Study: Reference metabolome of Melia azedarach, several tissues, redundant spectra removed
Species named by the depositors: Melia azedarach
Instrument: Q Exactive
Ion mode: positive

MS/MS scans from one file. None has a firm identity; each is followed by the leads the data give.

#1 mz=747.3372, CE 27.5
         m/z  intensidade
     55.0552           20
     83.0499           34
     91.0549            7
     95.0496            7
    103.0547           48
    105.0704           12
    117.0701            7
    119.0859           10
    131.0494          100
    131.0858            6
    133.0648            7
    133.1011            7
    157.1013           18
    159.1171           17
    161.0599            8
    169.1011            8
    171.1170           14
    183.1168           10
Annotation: Ranked ion formulas (unconfirmed): C42H51O12+ 0.57. The first would be C42H50O12 as [M+H]+. Under C42H51O12+: fragment formulas: 183.1168 C14H15+, 171.1170 C13H15+, 169.1011 C13H13+, 161.0599 C10H9O2+, 159.1171 C12H15+, 157.1013 C12H13+, 133.1011 C10H13+, 133.0648 C9H9O+, 131.0858 C10H11+, 131.0494 C9H7O+, 119.0859 C9H11+, 117.0701 C9H9+, 105.0704 C8H9+, 103.0547 C8H7+, 95.0496 C6H7O+, 91.0549 C7H7+, 83.0499 C5H7O+, 55.0552 C4H7+. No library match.

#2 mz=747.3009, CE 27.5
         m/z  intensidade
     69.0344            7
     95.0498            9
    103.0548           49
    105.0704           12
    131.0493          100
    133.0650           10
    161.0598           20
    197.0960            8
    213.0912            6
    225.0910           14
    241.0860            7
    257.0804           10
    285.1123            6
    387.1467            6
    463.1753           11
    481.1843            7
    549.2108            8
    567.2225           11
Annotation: Fragments with one fitting formula: 105.0704 C8H9+, 103.0548 C8H7+, 95.0498 C6H7O+. No formula scored well. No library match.

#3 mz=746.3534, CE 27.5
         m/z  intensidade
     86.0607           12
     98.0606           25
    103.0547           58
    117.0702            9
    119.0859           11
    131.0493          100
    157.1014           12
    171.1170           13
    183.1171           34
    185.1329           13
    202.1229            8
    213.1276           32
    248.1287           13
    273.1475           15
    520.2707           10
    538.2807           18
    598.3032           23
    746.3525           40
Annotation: Fragments with one fitting formula: 171.1170 C13H15+, 157.1014 C12H13+, 119.0859 C9H11+, 117.0702 C9H9+, 103.0547 C8H7+, 98.0606 C5H8NO+, 86.0607 C4H8NO+. Ranked ion formulas (unconfirmed): C42H52NO11+ 0.45. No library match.

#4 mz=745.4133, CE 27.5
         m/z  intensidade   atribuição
     61.0293            6    C2H5O2+
     67.0551            9      C5H7+
     69.0343            4     C4H5O+
     73.0293            4    C3H5O2+
     79.0550            6      C6H7+
     81.0706            8      C6H9+
     85.0292            6    C4H5O2+
     91.0396            3    C3H7O3+
     91.0548            3      C7H7+
     93.0705            6      C7H9+
     95.0861            6     C7H11+
     97.0290            5    C5H5O2+
    107.0860            4     C8H11+
    121.1017            3     C9H13+
    249.1100           12 C12H18NaO4+
    467.1889            6 C21H32NaO10+
    519.2931            8 C27H44NaO8+
    745.4136          100 C39H62NaO12+ (precursor)
Annotation: Ion C39H62NaO12+, likely [M+Na]+ of C39H62O12; structure open.

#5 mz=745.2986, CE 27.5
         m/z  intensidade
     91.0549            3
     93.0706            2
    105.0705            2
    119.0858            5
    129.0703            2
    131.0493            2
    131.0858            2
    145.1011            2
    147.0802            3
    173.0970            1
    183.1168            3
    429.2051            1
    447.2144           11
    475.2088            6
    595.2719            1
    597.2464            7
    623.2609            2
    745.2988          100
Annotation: Fragments with one fitting formula: 145.1011 C11H13+, 131.0858 C10H11+, 129.0703 C10H9+, 119.0858 C9H11+, 105.0705 C8H9+, 93.0706 C7H9+, 91.0549 C7H7+. Commonly read as 91.0549 (benzyl or tropylium), though other structures fit. No formula scored well. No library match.

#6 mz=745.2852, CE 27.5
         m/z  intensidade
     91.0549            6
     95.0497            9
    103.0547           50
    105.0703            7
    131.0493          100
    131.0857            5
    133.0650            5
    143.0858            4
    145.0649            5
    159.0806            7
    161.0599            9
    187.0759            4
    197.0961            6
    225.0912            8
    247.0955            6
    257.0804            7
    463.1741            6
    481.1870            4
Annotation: Fragments with one fitting formula: 131.0857 C10H11+, 105.0703 C8H9+, 103.0547 C8H7+, 95.0497 C6H7O+, 91.0549 C7H7+. No formula scored well. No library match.

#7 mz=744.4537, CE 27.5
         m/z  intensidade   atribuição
     55.0551           17      C4H7+
     67.0551           54      C5H7+
     79.0550           55      C6H7+
     81.0706           51      C6H9+
     91.0549           27      C7H7+
     93.0705           58      C7H9+
     95.0861           43     C7H11+
    105.0703           18      C8H9+
    107.0860           30     C8H11+
    109.1016           17     C8H13+
    121.1015           73     C9H13+
    131.0858           32    C10H11+
    149.0964           28   C10H13O+
    167.1069           23  C10H15O2+
    261.2213           20   C18H29O+
    287.1491          100  C14H23O6+
    335.2583           99  C21H35O3+
    547.3611           28
Annotation: Ion C38H66NO13+, likely [M+NH4]+ of C38H62O13; structure open.

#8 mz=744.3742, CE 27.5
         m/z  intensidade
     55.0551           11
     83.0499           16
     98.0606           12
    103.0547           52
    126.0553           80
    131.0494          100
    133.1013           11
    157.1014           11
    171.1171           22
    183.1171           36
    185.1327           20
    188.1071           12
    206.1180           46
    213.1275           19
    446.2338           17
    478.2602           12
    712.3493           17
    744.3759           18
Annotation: Mass differences fit CH4O to 712.3493. Fragments with one fitting formula: 171.1171 C13H15+, 157.1014 C12H13+, 133.1013 C10H13+, 126.0553 C6H8NO2+, 103.0547 C8H7+, 98.0606 C5H8NO+, 83.0499 C5H7O+. Ranked ion formulas (unconfirmed): C43H54NO10+ 0.46. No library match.

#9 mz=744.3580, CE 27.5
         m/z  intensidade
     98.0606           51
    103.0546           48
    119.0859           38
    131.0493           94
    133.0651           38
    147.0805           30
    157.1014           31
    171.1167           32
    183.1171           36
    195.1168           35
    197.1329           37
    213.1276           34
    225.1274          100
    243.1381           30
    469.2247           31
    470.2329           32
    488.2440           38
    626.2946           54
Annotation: Fragments with one fitting formula: 157.1014 C12H13+, 119.0859 C9H11+, 103.0546 C8H7+, 98.0606 C5H8NO+. Ranked ion formulas (unconfirmed): C39H54NO13+ 0.11. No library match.

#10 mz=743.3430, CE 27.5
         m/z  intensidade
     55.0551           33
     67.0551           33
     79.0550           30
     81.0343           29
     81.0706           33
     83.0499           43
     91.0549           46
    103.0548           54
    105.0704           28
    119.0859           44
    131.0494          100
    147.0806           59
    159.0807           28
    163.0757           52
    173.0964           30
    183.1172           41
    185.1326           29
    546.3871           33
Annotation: Ranked ion formulas (unconfirmed): C43H51O11+ 0.58. The first would be C43H50O11 as [M+H]+. Under C43H51O11+: main product ions: 185.1326 C14H17+, 183.1172 C14H15+, 173.0964 C12H13O+, 163.0757 C10H11O2+, 159.0807 C11H11O+, 147.0806 C10H11O+, 131.0494 C9H7O+, 119.0859 C9H11+, 105.0704 C8H9+, 103.0548 C8H7+, 91.0549 C7H7+, 83.0499 C5H7O+, 81.0706 C6H9+, 81.0343 C5H5O+, 79.0550 C6H7+, 67.0551 C5H7+, 55.0551 C4H7+. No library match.

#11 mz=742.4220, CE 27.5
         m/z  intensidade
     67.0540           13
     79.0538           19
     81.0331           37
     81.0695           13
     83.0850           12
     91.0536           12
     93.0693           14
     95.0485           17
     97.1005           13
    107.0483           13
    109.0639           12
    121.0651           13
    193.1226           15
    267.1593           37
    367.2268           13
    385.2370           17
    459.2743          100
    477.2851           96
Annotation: Fragments with one fitting formula: 121.0651 C8H9O+, 67.0540 C5H7+. No formula scored well. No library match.

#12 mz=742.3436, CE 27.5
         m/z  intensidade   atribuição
     91.0548           10      C7H7+
    103.0547           52      C8H7+
    105.0704           12      C8H9+
    117.0701            9      C9H9+
    119.0857           14     C9H11+
    131.0494          100     C9H7O+
    143.0858           11    C11H11+
    157.1016           19    C12H13+
    159.1172           12    C12H15+
    169.1012           13    C13H13+
    170.1092           12   C13H14+•
    171.1169           16    C13H15+
    173.0967            9   C12H13O+
    183.1171           31    C14H15+
    372.1722            9
    390.1817           11
    404.1992           10
    450.2035           10 C27H30O6+•
Annotation: Ion C39H52NO13+, likely [M+NH4]+ of C39H48O13; structure open.
Structure candidates for C39H48O13 [M+NH4]+, most likely first: 0.20 Taxuspine D, C=C1C(OC(=O)C=Cc2ccccc2)CC(OC(C)=O)C2(C)C(OC(C)=O)C(OC(C)=O)C3(O)C(C)=C(OC(C)=O)CC(C(OC(C)=O)C12)C3(C)C; 0.03 CC(=O)OC1=C(C)C(OC(C)=O)CC(OC(=O)C=Cc2ccccc2)C(CO)=CC(OC(C)=O)C2CC(OC(C)=O)C(C)=C(C1OC(C)=O)C2(C)C; 0.77 something else

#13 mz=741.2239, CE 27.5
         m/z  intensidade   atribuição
     71.0500            8     C4H7O+
     85.0291           11    C4H5O2+
    287.0552          100  C15H11O6+
    433.1136           21 C21H21O10+
Annotation: Tentatively CC1OC(Oc2c(-c3ccc(O)cc3)oc3cc(OC4OC(CO)C(O)C(O)C4OC4OC(C)C(O)C(O)C4O)cc(O)c3c2=O)C(O)C(O)C1O or a related isomer (C33H40O19, [M+H]+). Class: Flavonoids.
Structure candidates for C33H40O19 [M+H]+, most likely first: 0.16 Kaempferol-3-Glucoside-2''-Rhamnoside-7-Rhamnoside, CC1OC(Oc2cc(O)c3c(=O)c(OC4OC(CO)C(O)C(O)C4OC4OC(C)C(O)C(O)C4O)c(-c4ccc(O)cc4)oc3c2)C(O)C(O)C1O; 0.10 CC1OC(Oc2cc(O)c3c(=O)c(OC4OC(C)C(O)C(O)C4OC4OC(CO)C(O)C(O)C4O)c(-c4ccc(O)cc4)oc3c2)C(O)C(O)C1O; 0.09 CC1OC(Oc2c(-c3ccc(O)cc3)oc3cc(OC4OC(CO)C(O)C(O)C4OC4OC(C)C(O)C(O)C4O)cc(O)c3c2=O)C(O)C(O)C1O; 0.08 CC1OC(Oc2cc(O)c3c(=O)c(OC4OC(C)C(OC5OC(CO)C(O)C(O)C5O)C(O)C4O)c(-c4ccc(O)cc4)oc3c2)C(O)C(O)C1O; 0.57 something else

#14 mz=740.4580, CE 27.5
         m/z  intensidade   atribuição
     55.0551           13      C4H7+
     67.0551           36      C5H7+
     79.0550           33      C6H7+
     81.0706           38      C6H9+
     91.0549           14      C7H7+
     93.0705           50      C7H9+
     95.0861           52     C7H11+
    105.0703           12      C8H9+
    107.0860           34     C8H11+
    119.0859           13     C9H11+
    121.1015           19     C9H13+
    135.1170           51    C10H15+
    145.1013           27    C11H13+
    163.1119           58   C11H15O+
    227.1279           72  C12H19O4+
    283.1541          100  C15H23O5+
    335.2581           88  C21H35O3+
    543.3684           85 C33H51O6+ loss of C6H15NO6
Annotation: Ion formula probably C39H66NO12+.

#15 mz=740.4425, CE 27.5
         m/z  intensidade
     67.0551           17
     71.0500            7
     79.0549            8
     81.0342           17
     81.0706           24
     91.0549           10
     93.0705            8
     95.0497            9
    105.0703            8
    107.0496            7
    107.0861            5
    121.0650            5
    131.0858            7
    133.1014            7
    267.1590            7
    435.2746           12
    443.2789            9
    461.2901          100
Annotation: Fragments with one fitting formula: 133.1014 C10H13+, 131.0858 C10H11+, 121.0650 C8H9O+, 107.0861 C8H11+, 107.0496 C7H7O+, 105.0703 C8H9+, 95.0497 C6H7O+, 93.0705 C7H9+, 91.0549 C7H7+, 81.0706 C6H9+, 81.0342 C5H5O+, 79.0549 C6H7+. No formula scored well. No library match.

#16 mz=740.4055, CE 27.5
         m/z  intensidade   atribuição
     55.0551           35      C4H7+
     67.0551           46      C5H7+
     79.0549           40      C6H7+
     81.0342          100     C5H5O+
     81.0706           40      C6H9+
     83.0498           51     C5H7O+
     83.0862           27     C6H11+
     91.0548           39      C7H7+
     93.0705           35      C7H9+
     95.0497           41     C6H7O+
    140.0707           32
    153.1275           32   C10H17O+
    168.0656           50  C8H10NO3+
    193.1226           39  C12H17O2+
    227.1277           53  C12H19O4+
    267.1593           87  C15H23O4+
    283.1541           38  C15H23O5+
    475.2687           29
Annotation: Ion formula probably C34H62NO16+.

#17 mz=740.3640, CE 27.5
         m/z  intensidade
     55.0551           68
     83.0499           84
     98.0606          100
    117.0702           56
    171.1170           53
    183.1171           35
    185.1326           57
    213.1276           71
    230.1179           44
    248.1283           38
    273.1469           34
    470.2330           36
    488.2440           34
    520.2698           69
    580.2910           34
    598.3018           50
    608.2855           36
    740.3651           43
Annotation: Ranked ion formulas (unconfirmed): C40H54NO12+ 0.55. Under C40H54NO12+: peaks explained: 608.2855 C34H42NO9+, 598.3018 C33H44NO9+, 580.2910 C33H42NO8+, 520.2698 C31H38NO6+, 488.2440 C30H34NO5+, 470.2330 C30H32NO4+, 248.1283 C14H18NO3+, 230.1179 C14H16NO2+, 213.1276 C15H17O+, 185.1326 C14H17+, 183.1171 C14H15+, 171.1170 C13H15+, 117.0702 C9H9+, 98.0606 C5H8NO+, 83.0499 C5H7O+, 55.0551 C4H7+. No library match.

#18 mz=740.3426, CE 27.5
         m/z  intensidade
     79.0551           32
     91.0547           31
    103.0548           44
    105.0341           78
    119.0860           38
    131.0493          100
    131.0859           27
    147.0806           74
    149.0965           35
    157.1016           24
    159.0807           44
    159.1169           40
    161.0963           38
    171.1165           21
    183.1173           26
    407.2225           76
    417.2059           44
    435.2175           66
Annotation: Fragments with one fitting formula: 159.1169 C12H15+, 157.1016 C12H13+, 149.0965 C10H13O+, 131.0859 C10H11+, 119.0860 C9H11+, 103.0548 C8H7+, 91.0547 C7H7+. Commonly read as 91.0547 (benzyl or tropylium), though other structures fit. Ranked ion formulas (unconfirmed): C43H50NO10+ 0.48. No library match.

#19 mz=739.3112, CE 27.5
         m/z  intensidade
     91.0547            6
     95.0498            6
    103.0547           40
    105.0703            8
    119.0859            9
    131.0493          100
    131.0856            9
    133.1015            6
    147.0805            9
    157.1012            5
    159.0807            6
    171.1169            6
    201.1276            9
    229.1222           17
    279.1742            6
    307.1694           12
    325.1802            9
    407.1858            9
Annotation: Ranked ion formulas (unconfirmed): C43H47O11+ 0.68. The first would be C43H46O11 as [M+H]+. Under C43H47O11+: main product ions: 407.1858 C25H27O5+, 325.1802 C21H25O3+, 307.1694 C21H23O2+, 279.1742 C20H23O+, 229.1222 C15H17O2+, 201.1276 C14H17O+, 171.1169 C13H15+, 159.0807 C11H11O+, 157.1012 C12H13+, 147.0805 C10H11O+, 133.1015 C10H13+, 131.0856 C10H11+, 131.0493 C9H7O+, 119.0859 C9H11+, 105.0703 C8H9+, 103.0547 C8H7+, 95.0498 C6H7O+, 91.0547 C7H7+. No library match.

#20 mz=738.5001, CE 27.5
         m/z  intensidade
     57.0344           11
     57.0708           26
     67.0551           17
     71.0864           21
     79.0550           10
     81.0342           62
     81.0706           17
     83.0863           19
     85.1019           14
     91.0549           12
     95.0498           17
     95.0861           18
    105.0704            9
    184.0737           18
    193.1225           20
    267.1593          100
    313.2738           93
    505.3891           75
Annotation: Ranked ion formulas (unconfirmed): C37H72NO13+ 0.54. The first would be C37H68O13 as [M+NH4]+. Under C37H72NO13+: peaks explained: 313.2738 C19H37O3+, 267.1593 C15H23O4+, 193.1225 C12H17O2+, 105.0704 C8H9+, 95.0861 C7H11+, 95.0498 C6H7O+, 91.0549 C7H7+, 85.1019 C6H13+, 83.0863 C6H11+, 81.0706 C6H9+, 81.0342 C5H5O+, 79.0550 C6H7+, 71.0864 C5H11+, 67.0551 C5H7+, 57.0708 C4H9+, 57.0344 C3H5O+. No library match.

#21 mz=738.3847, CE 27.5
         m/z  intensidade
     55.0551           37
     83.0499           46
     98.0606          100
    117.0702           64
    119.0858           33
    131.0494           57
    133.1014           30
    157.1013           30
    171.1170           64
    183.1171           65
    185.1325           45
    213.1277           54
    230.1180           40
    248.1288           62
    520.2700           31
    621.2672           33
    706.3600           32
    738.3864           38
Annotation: Mass differences fit CH4O to 706.3600. Fragments with one fitting formula: 171.1170 C13H15+, 157.1013 C12H13+, 133.1014 C10H13+, 119.0858 C9H11+, 117.0702 C9H9+, 98.0606 C5H8NO+, 83.0499 C5H7O+. Ranked ion formulas (unconfirmed): C41H56NO11+ 0.47. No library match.

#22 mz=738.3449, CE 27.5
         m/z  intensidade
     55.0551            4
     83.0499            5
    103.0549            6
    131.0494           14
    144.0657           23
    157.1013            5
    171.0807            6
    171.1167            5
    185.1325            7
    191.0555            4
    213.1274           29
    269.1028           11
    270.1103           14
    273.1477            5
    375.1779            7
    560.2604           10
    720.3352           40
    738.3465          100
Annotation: Mass differences fit H2O to 720.3352. Ranked ion formulas (unconfirmed): C38H53NNaO12+ 0.51. The first would be C38H53NO12 as [M+Na]+. Under C38H53NNaO12+: peaks explained: 720.3352 C38H51NNaO11+, 375.1779 C19H28NaO6+, 273.1477 C15H22NaO3+, 270.1103 C14H17NNaO3+, 269.1028 C13H17O6+, 213.1274 C15H17O+, 191.0555 C7H11O6+, 185.1325 C14H17+, 171.1167 C13H15+, 171.0807 C12H11O+, 157.1013 C12H13+, 144.0657 C6H10NO3+, 131.0494 C9H7O+, 103.0549 C8H7+, 83.0499 C5H7O+, 55.0551 C4H7+. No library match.

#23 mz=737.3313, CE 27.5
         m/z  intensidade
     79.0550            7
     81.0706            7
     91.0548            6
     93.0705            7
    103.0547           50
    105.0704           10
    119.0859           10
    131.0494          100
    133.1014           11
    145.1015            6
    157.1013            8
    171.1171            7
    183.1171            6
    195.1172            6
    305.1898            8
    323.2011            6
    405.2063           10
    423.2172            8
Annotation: Fragments with one fitting formula: 171.1171 C13H15+, 157.1013 C12H13+, 145.1015 C11H13+, 133.1014 C10H13+, 119.0859 C9H11+, 105.0704 C8H9+, 103.0547 C8H7+, 93.0705 C7H9+, 91.0548 C7H7+, 81.0706 C6H9+. Ranked ion formulas (unconfirmed): C44H49O10+ 0.47. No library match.

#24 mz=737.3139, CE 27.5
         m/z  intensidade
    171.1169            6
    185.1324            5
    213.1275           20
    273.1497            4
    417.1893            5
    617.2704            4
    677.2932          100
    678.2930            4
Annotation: Mass differences fit C2H4O2 to 677.2932. Fragments with one fitting formula: 171.1169 C13H15+. Ranked ion formulas (unconfirmed): C35H49N2O15+ 0.09. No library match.

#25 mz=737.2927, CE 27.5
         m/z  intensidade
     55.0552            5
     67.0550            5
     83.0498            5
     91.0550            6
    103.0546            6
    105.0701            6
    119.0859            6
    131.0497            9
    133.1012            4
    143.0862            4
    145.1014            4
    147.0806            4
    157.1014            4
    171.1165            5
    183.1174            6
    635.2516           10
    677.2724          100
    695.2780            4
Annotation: Mass differences fit C2H4O2 to 677.2724. Fragments with one fitting formula: 119.0859 C9H11+, 105.0701 C8H9+, 103.0546 C8H7+, 91.0550 C7H7+, 83.0498 C5H7O+. Ranked ion formulas (unconfirmed): C41H46NaO11+ 0.17; C38H45N2O13+ 0.08. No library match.
